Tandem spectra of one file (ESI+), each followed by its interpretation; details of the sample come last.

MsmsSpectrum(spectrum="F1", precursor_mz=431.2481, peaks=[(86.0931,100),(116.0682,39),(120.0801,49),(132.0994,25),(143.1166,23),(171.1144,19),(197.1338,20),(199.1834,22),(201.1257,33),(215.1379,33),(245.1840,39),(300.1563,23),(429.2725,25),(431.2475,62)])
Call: Tentative composition C19H35N4O7+. A better scan would help confirm this. It comes off at 2.9 min.

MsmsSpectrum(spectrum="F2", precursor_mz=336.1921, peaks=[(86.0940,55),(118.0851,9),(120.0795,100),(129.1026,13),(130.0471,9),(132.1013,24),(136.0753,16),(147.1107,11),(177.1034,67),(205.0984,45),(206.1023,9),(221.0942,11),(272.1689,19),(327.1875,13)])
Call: Composition C17H26N3O4+; not identified further. A better scan would help confirm this. It comes off at 2.9 min.

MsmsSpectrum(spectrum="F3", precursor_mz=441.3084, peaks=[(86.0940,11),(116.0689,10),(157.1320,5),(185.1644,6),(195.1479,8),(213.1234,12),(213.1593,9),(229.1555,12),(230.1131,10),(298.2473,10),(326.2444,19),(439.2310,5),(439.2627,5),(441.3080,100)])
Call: Likely formula C22H40N4O5 ([M+H]+, ion C22H41N4O5+). A better scan would help confirm this. (p = 0.88). It comes off at 2.9 min.
Fragment ions: 441.3080 C22H41N4O5+ precursor; 298.2473 C16H32N3O2+; 230.1131 C9H16N3O4+; 213.1593 C11H21N2O2+; 213.1234 C10H17N2O3+; 195.1479 C11H19N2O+; 185.1644 C10H21N2O+

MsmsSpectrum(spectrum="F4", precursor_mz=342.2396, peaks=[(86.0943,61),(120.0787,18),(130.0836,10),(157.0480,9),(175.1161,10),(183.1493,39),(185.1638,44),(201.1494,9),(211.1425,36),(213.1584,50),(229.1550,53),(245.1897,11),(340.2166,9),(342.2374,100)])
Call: Likely formula C17H31N3O4 ([M+H]+, ion C17H32N3O4+). Class: Carboxylic acids and derivatives. (p = 0.80). It comes off at 2.9 min.
Possible structures for C17H31N3O4 [M+H]+ (probability): 0.17 diprotin A, CCC(C)C(N)C(=O)N1CCCC1C(=O)NC(C(=O)O)C(C)CC; 0.12 Pro-Ile-Ile, CCC(C)C(NC(=O)C(NC(=O)C1CCCN1)C(C)CC)C(=O)O; 0.07 Leu-Pro-Ile, CCC(C)C(NC(=O)C1CCCN1C(=O)C(N)CC(C)C)C(=O)O; 0.04 Leu-Pro-Leu, CC(C)CC(N)C(=O)N1CCCC1C(=O)NC(CC(C)C)C(=O)O; 0.60 other
Fragment ions: 342.2374 C17H32N3O4+ precursor; 229.1550 C11H21N2O3+; 213.1584 C11H21N2O2+; 211.1425 C11H19N2O2+; 185.1638 C10H21N2O+; 183.1493 C10H19N2O+; 157.0480 C5H7N3O3+•

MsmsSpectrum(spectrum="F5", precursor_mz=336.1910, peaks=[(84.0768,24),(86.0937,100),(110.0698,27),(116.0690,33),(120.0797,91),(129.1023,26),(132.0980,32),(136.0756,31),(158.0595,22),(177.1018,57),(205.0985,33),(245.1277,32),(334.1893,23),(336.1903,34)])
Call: Composition C17H26N3O4+; not identified further. A better scan would help confirm this. It comes off at 2.9 min.

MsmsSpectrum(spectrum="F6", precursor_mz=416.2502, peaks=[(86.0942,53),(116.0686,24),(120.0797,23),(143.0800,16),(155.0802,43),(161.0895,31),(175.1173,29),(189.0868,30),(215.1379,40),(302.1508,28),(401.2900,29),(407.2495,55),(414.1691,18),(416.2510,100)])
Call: Fragments with one fitting formula: 120.0797 C8H10N+. Often a marker: 120.0797 (phenylalanine immonium); isomers are possible. It comes off at 2.9 min.

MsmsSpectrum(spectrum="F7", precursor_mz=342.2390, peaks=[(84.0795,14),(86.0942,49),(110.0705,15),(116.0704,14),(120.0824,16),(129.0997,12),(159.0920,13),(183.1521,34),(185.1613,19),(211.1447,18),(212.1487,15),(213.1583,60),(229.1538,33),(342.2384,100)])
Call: Likely formula C17H31N3O4 ([M+H]+, ion C17H32N3O4+). It comes off at 2.9 min.

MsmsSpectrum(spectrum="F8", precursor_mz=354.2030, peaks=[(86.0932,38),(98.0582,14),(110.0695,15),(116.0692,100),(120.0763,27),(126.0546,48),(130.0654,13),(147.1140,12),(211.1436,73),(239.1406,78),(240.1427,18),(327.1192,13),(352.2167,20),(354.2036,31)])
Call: Tentative composition C17H28N3O5+. This ion alone may not settle the call. It comes off at 2.9 min.

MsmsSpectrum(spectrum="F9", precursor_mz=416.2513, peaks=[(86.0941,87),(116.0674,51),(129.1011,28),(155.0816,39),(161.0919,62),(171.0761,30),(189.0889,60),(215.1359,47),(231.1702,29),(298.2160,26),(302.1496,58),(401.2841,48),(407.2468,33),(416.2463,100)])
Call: Fragments with one fitting formula: 171.0761 C7H11N2O3+, 161.0919 C6H13N2O3+. It comes off at 3.0 min.

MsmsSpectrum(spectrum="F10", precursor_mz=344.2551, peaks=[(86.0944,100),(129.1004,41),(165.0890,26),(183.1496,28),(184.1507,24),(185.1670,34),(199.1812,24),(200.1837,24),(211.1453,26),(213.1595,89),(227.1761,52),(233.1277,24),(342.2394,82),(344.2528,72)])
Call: Composition C17H34N3O4+; not identified further. A better scan would help confirm this. It comes off at 3.0 min.

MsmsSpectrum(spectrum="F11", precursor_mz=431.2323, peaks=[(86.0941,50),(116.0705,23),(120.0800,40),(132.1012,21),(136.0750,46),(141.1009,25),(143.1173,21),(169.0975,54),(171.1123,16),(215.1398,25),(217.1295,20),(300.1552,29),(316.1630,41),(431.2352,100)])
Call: Fragments with one fitting formula: 171.1123 C8H15N2O2+, 120.0800 C8H10N+, 116.0705 C5H10NO2+. Often a marker: 120.0800 (phenylalanine immonium); isomers are possible. It comes off at 3.0 min.

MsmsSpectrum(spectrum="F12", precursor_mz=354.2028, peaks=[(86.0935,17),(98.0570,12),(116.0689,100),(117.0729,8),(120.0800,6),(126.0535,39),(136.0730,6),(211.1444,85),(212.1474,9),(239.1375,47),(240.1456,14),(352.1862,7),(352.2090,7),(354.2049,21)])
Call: Tentative composition C17H28N3O5+. A better scan would help confirm this. It comes off at 3.0 min.

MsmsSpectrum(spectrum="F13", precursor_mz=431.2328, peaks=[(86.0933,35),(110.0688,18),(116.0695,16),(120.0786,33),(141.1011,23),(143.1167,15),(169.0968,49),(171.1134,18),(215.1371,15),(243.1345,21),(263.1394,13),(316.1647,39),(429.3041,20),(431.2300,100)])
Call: Fragments with one fitting formula: 169.0968 C8H13N2O2+, 116.0695 C5H10NO2+. It comes off at 3.0 min.

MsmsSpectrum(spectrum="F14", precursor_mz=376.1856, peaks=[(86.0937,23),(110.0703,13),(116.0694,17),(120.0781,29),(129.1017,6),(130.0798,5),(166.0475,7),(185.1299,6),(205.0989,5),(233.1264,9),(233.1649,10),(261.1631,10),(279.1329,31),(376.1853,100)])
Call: Tentative composition C19H26N3O5+. A better scan would help confirm this. It comes off at 3.0 min.

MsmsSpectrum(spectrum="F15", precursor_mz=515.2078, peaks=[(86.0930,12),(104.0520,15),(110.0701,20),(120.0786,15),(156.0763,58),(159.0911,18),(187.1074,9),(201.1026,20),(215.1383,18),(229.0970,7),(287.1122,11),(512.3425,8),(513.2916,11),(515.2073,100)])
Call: Fragments with one fitting formula: 159.0911 C10H11N2+, 156.0763 C6H10N3O2+. Often a marker: 159.0911 (tryptophan immonium); isomers are possible. It comes off at 3.0 min.

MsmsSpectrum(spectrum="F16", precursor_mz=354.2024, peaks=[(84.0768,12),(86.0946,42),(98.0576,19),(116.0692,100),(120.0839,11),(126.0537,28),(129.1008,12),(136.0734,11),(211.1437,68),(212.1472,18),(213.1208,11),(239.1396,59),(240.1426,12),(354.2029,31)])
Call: Tentative composition C17H28N3O5+. This ion alone may not settle the call. It comes off at 3.0 min.

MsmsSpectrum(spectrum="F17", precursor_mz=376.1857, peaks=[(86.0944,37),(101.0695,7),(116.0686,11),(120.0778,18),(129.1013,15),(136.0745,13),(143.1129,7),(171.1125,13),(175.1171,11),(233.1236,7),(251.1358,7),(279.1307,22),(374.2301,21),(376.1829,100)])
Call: Fragments with one fitting formula: 171.1125 C8H15N2O2+. It comes off at 3.0 min.

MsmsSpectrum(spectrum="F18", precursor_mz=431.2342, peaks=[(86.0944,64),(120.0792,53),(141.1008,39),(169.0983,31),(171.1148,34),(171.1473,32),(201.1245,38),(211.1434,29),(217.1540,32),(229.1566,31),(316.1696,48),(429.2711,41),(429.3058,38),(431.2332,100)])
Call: Not annotated. It comes off at 3.0 min.

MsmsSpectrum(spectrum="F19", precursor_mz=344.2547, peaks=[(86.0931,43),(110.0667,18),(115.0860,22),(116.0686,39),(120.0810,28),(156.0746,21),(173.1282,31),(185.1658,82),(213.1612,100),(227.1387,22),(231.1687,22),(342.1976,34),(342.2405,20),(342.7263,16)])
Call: Fragments with one fitting formula: 173.1282 C8H17N2O2+, 120.0810 C8H10N+, 115.0860 C5H11N2O+. Often a marker: 120.0810 (phenylalanine immonium); isomers are possible. It comes off at 3.0 min.

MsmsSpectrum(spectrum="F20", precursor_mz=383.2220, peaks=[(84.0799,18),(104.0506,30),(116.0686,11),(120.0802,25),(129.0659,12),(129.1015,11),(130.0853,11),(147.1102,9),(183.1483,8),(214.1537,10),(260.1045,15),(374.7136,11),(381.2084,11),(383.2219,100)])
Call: Fragments with one fitting formula: 129.0659 C5H9N2O2+, 120.0802 C8H10N+, 84.0799 C5H10N+. Often a marker: 120.0802 (phenylalanine immonium), 84.0799 (lysine or pipecolate immonium); isomers are possible. It comes off at 3.0 min.

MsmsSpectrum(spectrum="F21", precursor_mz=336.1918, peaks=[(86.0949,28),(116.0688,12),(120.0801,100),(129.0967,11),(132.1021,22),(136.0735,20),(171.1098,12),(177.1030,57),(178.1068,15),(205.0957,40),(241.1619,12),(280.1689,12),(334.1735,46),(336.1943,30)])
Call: Likely formula C17H25N3O4 ([M+H]+, ion C17H26N3O4+). It comes off at 3.0 min.

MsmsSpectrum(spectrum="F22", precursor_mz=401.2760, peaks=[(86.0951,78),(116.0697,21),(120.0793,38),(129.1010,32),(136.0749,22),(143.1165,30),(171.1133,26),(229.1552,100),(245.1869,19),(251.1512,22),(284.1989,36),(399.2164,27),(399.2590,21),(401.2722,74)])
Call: Fragments with one fitting formula: 116.0697 C5H10NO2+. It comes off at 3.0 min.

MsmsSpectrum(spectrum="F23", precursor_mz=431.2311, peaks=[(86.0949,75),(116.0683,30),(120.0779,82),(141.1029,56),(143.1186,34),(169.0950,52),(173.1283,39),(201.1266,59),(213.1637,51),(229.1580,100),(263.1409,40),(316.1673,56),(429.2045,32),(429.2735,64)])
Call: Likely formula C22H30N4O5 ([M+H]+, ion C22H31N4O5+). A better scan would help confirm this. (p = 0.80). It comes off at 3.0 min.
Possible structures for C22H30N4O5 [M+H]+ (probability): 0.07 CC(N)C(=O)N1CCCC1C(=O)NC(Cc1ccccc1)C(=O)N1CCCC1C(=O)O (in silico); 0.03 CC(NC(=O)C1CCCN1)C(=O)NC(Cc1ccccc1)C(=O)N1CCCC1C(=O)O (in silico); 0.90 other
Fragment ions: 263.1409 C17H17N3+•; 229.1580 C16H21O+; 213.1637 C16H21+; 201.1266 C14H17O+; 173.1283 C8H17N2O2+

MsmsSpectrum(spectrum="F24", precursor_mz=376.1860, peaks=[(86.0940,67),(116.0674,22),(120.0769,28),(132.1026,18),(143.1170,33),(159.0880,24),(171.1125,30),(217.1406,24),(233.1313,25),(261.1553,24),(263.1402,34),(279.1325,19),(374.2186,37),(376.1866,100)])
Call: Tentative composition C19H26N3O5+. A better scan would help confirm this. It comes off at 3.0 min.

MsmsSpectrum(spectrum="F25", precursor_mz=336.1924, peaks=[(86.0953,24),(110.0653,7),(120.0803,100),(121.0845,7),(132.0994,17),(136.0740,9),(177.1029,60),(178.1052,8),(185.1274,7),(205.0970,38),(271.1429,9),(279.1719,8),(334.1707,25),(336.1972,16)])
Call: Likely formula C17H25N3O4 ([M+H]+, ion C17H26N3O4+). A better scan would help confirm this. (p = 0.85). It comes off at 3.0 min.
Possible structures for C17H25N3O4 [M+H]+ (probability): 0.33 Gly-Leu-Phe, CC(C)CC(NC(=O)CN)C(=O)NC(Cc1ccccc1)C(=O)O; 0.08 Gly-Ile-Phe, CCC(C)C(NC(=O)CN)C(=O)NC(Cc1ccccc1)C(=O)O; 0.07 Leu-Gly-Phe, CC(C)CC(N)C(=O)NCC(=O)NC(Cc1ccccc1)C(=O)O; 0.05 Ala-Val-Phe, CC(N)C(=O)NC(C(=O)NC(Cc1ccccc1)C(=O)O)C(C)C; 0.04 Val-Ala-Phe, CC(NC(=O)C(N)C(C)C)C(=O)NC(Cc1ccccc1)C(=O)O; 0.43 other
Fragment ions: 271.1429 C16H19N2O2+ (CH7NO2 lost); 205.0970 C11H13N2O2+; 185.1274 C9H17N2O2+; 120.0803 C8H10N+; 86.0953 C5H12N+

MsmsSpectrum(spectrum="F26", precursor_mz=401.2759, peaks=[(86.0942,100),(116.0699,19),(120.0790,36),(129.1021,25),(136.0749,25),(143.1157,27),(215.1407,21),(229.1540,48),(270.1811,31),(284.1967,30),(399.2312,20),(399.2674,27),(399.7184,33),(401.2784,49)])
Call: Composition C19H37N4O5+; not identified further. A better scan would help confirm this. It comes off at 3.0 min.

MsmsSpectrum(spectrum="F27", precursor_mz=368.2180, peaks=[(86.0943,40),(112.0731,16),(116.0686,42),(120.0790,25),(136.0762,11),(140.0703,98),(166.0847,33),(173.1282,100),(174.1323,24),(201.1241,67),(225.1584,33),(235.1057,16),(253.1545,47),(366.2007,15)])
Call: Tentative composition C18H30N3O5+. A better scan would help confirm this. (p = 0.80). It comes off at 3.1 min.
Fragment ions: 253.1545 C13H21N2O3+; 225.1584 C12H21N2O2+; 173.1282 C8H17N2O2+; 140.0703 C7H10NO2+; 136.0762 C8H10NO+

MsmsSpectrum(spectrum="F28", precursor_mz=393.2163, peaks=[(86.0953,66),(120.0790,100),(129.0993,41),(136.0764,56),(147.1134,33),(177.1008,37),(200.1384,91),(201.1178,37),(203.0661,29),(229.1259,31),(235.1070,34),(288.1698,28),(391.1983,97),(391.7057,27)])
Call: Not annotated. It comes off at 3.1 min.

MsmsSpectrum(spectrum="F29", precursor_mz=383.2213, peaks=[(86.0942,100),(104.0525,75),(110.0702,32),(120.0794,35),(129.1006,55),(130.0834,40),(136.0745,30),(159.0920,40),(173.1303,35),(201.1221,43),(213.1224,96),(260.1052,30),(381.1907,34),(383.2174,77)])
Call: Fragments with one fitting formula: 110.0702 C5H8N3+. Often a marker: 110.0702 (histidine immonium); isomers are possible. It comes off at 3.1 min.

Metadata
Organism or sample type: Mus musculus
Instrument: maXis
Preparation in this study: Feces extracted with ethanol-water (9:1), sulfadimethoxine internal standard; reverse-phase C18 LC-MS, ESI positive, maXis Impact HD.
Treatment: high-fat diet
Strain: C57Bl/6
Method: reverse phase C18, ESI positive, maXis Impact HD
Material: feces
Antibiotics: none
Extract: ethanol-water (9:1)
Health: NASH, obesity, no IgA
Time: 6 months
Genotype: Iga knockout
Project: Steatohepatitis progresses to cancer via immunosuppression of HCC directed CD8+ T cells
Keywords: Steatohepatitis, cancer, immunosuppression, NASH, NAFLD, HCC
